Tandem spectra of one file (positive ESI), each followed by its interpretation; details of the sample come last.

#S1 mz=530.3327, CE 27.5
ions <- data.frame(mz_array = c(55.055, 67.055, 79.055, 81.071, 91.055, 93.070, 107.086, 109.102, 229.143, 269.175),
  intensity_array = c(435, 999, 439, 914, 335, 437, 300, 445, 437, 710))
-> Likely formula C27H44O9 ([M+NH4]+, ion C27H48NO9+). Confidence 0.81.
Assigned peaks: 55.055: C4H7+; 67.055: C5H7+; 79.055: C6H7+; 81.071: C6H9+; 91.055: C7H7+; 93.070: C7H9+; 107.086: C8H11+; 109.102: C8H13+; 229.143: C12H21O4+; 269.175: C15H25O4+

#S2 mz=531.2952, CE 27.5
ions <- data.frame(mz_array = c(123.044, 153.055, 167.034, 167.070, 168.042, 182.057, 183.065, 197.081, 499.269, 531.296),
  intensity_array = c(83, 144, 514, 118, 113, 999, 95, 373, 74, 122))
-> Likely formula C30H42O8 ([M+H]+, ion C30H43O8+). Confidence 0.83.
Assigned peaks: 123.044: C7H7O2+; 153.055: C8H9O3+; 167.034: C8H7O4+; 167.070: C9H11O3+; 168.042: C8H8O4+•; 182.057: C9H10O4+•; 183.065: C9H11O4+; 197.081: C10H13O4+; 499.269: C29H39O7+ (loss of CH4O); 531.296: C30H43O8+ (precursor)

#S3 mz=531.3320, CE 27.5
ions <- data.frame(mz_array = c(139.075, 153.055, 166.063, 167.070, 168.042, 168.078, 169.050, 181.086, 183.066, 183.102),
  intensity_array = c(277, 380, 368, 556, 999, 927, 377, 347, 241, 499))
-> Ion formula probably C31H47O7+. Confidence 0.71.
Assigned peaks: 139.075: C8H11O2+; 153.055: C8H9O3+; 166.063: C9H10O3+•; 167.070: C9H11O3+; 168.042: C8H8O4+•; 168.078: C9H12O3+•; 169.050: C8H9O4+; 181.086: C10H13O3+; 183.066: C9H11O4+; 183.102: C10H15O3+

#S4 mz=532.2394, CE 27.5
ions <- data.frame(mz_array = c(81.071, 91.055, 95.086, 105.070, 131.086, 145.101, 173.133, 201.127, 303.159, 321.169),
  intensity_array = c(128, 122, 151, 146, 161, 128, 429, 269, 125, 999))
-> Ion formula probably C24H38NO12+. Confidence 0.75.
Assigned peaks: 81.071: C6H9+; 91.055: C7H7+; 95.086: C7H11+; 105.070: C8H9+; 131.086: C10H11+; 145.101: C11H13+; 173.133: C13H17+; 201.127: C14H17O+; 303.159: C18H23O4+; 321.169: C18H25O5+

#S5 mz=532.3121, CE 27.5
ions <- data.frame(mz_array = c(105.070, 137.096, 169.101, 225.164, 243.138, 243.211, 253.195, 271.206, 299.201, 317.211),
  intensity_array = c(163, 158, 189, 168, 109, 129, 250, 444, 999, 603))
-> Likely formula C26H42O10 ([M+NH4]+, ion C26H46NO10+). Confidence 0.99.
Assigned peaks: 105.070: C8H9+; 137.096: C9H13O+; 169.101: C13H13+; 225.164: C17H21+; 243.138: C16H19O2+; 243.211: C18H27+; 253.195: C19H25+; 271.206: C19H27O+

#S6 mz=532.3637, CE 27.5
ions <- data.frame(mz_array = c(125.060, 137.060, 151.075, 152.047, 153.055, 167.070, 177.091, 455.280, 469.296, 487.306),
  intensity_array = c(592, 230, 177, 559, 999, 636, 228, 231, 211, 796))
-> Likely formula C31H46O6 ([M+NH4]+, ion C31H50NO6+). Confidence 0.84.
Assigned peaks: 125.060: C7H9O2+; 137.060: C8H9O2+; 151.075: C9H11O2+; 152.047: C8H8O3+•; 153.055: C8H9O3+; 167.070: C9H11O3+; 177.091: C11H13O2+; 455.280: C28H39O5+ (loss of C3H11NO); 469.296: C29H41O5+ (loss of C2H9NO); 487.306: C29H43O6+ (loss of C2H7N)

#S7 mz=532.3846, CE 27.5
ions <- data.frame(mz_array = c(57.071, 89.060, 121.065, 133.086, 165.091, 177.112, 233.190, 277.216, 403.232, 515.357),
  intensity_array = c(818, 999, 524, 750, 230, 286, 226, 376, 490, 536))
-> [M+NH4]+ of C28H50O8, probably CC(C)(C)CC(C)(C)c1ccc(OCCOCCOCCOCCOCCOCCOCCO)cc1. Confidence 0.75.
Structure candidates for C28H50O8 [M+NH4]+, most likely first: CC(C)(C)CC(C)(C)c1ccc(OCCOCCOCCOCCOCCOCCOCCO)cc1 0.75; none of these 0.25
Assigned peaks: 57.071: C4H9+ from *C(C)(C)C; 121.065: C8H9O+; 165.091: C10H13O2+; 233.190: C16H25O+ from *CCOc1ccc(C(C)(C)CC(C)(C)C)cc1; 277.216: C18H29O2+ from *CCOCCOc1ccc(C(C)(C)CC(C)(C)C)cc1; 403.232: C20H35O8+ from *c1ccc(OCCOCCOCCOCCOCCOCCOCCO)cc1; 515.357: C28H51O8+ (loss of NH3)

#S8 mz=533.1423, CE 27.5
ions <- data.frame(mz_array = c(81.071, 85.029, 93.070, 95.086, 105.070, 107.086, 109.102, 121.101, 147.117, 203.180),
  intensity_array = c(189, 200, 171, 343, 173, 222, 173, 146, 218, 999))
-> Fragments with one fitting formula: 147.117 C11H15+, 121.101 C9H13+, 109.102 C8H13+, 107.086 C8H11+, 105.070 C8H9+, 95.086 C7H11+, 93.070 C7H9+. Ranked ion formulas (unconfirmed): C22H30O13P+, score 0.29; C27H26NaO10+, score 0.12. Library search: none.

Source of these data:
Organism listed for the study: Ardisia japonica
Mass spectrometer: Q Exactive
Data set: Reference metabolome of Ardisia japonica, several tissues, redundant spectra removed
